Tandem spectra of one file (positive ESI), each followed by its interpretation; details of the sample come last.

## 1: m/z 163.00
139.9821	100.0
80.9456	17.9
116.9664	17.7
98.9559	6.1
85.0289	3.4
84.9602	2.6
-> Reads as inorganic or metal-containing ion. RT 1.0 min.

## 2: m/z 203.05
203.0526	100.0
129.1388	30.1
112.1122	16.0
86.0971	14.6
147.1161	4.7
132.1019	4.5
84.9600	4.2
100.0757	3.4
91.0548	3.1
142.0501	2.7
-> Fragments with one fitting formula: 142.0501 C6H8NO3+, 100.0757 C5H10NO+. RT 1.0 min.

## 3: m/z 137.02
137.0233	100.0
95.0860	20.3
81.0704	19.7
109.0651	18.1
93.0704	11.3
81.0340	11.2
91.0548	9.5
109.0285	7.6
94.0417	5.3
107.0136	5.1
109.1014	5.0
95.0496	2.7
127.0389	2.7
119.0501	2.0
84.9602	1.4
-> Fragments with one fitting formula: 81.0340 C5H5O+. RT 1.1 min.

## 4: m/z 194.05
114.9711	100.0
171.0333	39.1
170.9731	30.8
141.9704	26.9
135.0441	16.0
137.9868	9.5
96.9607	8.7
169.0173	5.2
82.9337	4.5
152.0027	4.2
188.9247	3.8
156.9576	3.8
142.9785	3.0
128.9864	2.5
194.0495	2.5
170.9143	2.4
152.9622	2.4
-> Probably not a sample metabolite as such: iron adduct ion, FeC8H14N2+. RT 1.1 min.

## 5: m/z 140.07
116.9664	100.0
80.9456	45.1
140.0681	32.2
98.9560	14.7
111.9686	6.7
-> Reads as inorganic or metal-containing ion. RT 1.1 min.

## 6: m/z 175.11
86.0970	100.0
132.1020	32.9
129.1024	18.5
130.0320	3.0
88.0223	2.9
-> Fragments with one fitting formula: 86.0970 C5H12N+. RT 1.1 min.

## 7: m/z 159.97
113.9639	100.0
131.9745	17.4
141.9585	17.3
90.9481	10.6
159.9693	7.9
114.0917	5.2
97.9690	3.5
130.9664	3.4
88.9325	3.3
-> Reads as inorganic or metal-containing ion. RT 1.1 min.

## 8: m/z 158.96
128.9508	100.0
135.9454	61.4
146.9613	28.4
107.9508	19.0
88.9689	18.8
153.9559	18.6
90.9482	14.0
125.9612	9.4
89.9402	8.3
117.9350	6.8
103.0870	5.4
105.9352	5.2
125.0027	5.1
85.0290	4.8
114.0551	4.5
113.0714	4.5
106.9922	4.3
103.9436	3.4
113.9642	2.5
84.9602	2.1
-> Reads as inorganic or metal-containing ion. RT 1.1 min.

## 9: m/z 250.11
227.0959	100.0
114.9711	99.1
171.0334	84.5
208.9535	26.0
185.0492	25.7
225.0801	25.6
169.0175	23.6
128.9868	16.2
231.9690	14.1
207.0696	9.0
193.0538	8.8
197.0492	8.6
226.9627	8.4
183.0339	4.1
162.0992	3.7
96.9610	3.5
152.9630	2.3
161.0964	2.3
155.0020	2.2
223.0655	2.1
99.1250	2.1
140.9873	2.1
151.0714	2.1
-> Reads as metal adduct ion. RT 1.1 min.

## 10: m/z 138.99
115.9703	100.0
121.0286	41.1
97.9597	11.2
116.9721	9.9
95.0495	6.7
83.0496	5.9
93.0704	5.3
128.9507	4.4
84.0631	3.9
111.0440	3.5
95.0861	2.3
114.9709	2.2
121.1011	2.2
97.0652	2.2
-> Unassigned. RT 1.1 min.

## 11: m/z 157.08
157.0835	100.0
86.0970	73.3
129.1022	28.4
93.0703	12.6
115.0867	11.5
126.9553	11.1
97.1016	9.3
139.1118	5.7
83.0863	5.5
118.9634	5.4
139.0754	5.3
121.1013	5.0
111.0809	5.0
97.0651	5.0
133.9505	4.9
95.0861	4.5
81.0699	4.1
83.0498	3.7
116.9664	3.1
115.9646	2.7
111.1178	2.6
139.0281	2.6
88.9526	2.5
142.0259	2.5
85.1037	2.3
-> Fragments with one fitting formula: 121.1013 C9H13+, 97.1016 C7H13+, 95.0861 C7H11+, 93.0703 C7H9+, 83.0863 C6H11+, 81.0699 C6H9+. RT 1.1 min.

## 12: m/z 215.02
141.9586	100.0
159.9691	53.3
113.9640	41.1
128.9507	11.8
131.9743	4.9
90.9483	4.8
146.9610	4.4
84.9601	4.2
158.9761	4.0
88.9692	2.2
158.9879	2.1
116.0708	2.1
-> Reads as inorganic or metal-containing ion. RT 1.1 min.

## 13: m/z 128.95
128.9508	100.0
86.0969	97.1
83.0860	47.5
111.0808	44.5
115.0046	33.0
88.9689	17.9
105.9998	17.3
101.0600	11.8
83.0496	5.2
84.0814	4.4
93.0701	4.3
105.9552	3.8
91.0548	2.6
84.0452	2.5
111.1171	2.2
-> Unassigned. RT 1.1 min.

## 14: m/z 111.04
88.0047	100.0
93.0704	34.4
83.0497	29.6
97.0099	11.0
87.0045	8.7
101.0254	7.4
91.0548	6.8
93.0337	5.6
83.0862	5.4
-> Unknown. RT 1.1 min.

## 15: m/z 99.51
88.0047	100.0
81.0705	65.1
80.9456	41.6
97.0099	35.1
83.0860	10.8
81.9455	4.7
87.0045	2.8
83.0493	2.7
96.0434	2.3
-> No confident match or formula. RT 1.1 min.

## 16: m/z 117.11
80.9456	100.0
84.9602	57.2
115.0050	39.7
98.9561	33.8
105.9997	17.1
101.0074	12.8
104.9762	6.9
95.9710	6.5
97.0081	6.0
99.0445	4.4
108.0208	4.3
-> Reads as inorganic or metal-containing ion. RT 1.1 min.

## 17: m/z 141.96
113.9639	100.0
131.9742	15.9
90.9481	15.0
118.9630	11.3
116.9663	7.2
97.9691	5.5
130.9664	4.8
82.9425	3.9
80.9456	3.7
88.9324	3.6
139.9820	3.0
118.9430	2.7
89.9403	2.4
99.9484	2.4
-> Reads as inorganic or metal-containing ion. RT 1.1 min.

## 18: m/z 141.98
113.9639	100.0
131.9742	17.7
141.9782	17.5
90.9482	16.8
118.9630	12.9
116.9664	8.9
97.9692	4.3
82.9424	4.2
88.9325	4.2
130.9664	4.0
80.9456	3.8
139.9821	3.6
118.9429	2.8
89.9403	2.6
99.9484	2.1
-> Reads as inorganic or metal-containing ion. RT 1.1 min.

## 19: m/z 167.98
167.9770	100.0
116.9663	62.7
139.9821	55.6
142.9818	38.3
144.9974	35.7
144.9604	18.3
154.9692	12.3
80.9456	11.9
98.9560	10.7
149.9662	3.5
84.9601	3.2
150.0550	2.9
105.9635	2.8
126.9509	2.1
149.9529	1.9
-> Reads as inorganic or metal-containing ion. RT 1.1 min.

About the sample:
Organism or sample type: Streptomyces albus
MS platform: Q Exactive
Preparation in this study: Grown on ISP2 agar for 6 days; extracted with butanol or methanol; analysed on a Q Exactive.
Study design: Streptomyces albus ATCC 21838 was grown on ISP2 agar and extracted with butanol and methanol to profile its metabolites.
Sample metadata: time: 6 days; extract: methanol; strain: ATCC 21838; medium: ISP2 agar
Data set: Streptomyces albus ATCC 21838
